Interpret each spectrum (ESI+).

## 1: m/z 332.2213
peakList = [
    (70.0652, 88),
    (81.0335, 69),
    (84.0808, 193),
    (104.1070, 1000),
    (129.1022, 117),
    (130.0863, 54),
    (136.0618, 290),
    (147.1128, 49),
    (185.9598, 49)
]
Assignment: Fragments with one fitting formula: 136.0618 C5H6N5+, 130.0863 C6H12NO2+, 129.1022 C6H13N2O+, 104.1070 C5H14NO+, 84.0808 C5H10N+, 81.0335 C5H5O+, 70.0652 C4H8N+. Often a marker: 136.0618 (protonated adenine), 104.1070 (choline), 84.0808 (lysine or pipecolate immonium); isomers are possible. Ranked ion formulas (unconfirmed): C20H30NO3+ 0.37. Retention 0.3 min.

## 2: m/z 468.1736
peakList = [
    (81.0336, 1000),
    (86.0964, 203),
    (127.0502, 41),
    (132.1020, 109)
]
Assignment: Ranked ion formulas (unconfirmed): C17H31N3O10P+ 0.51; C22H27N3NaO7+ 0.45. If right, neutral C17H30N3O10P, [M+H]+. Under C17H31N3O10P+: fragments: 132.1020 C6H14NO2+, 127.0502 C5H7N2O2+, 86.0964 C5H12N+, 81.0336 C5H5O+. Retention 0.7 min.

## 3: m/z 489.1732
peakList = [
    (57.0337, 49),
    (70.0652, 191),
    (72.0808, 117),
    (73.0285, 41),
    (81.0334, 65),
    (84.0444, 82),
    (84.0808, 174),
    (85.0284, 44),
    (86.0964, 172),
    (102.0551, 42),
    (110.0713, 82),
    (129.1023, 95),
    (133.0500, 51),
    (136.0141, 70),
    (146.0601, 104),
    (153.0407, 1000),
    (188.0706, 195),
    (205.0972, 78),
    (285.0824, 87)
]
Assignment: Fragments with one fitting formula: 129.1023 C6H13N2O+, 110.0713 C5H8N3+, 86.0964 C5H12N+, 84.0808 C5H10N+, 84.0444 C4H6NO+, 81.0334 C5H5O+, 72.0808 C4H10N+, 70.0652 C4H8N+. Often a marker: 86.0964 (leucine or isoleucine immonium), 84.0808 (lysine or pipecolate immonium), 70.0652 (proline immonium); isomers are possible. Retention 1.0 min.

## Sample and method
Species: Mus musculus
Acquired on: Q Exactive
Preparation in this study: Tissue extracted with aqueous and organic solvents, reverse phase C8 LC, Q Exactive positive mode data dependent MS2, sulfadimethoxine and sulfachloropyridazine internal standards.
This injection: time: 12 days post infection; treatment: Trypanosoma cruzi infection; material: small intestine tissue; method: C8 reverse phase, positive mode, Q Exactive ddMS2; setting: jejunum; distance from anus: 35 cm; health: Chagas disease
Dataset: Mice GIMap Small-Intestine Positive
Repository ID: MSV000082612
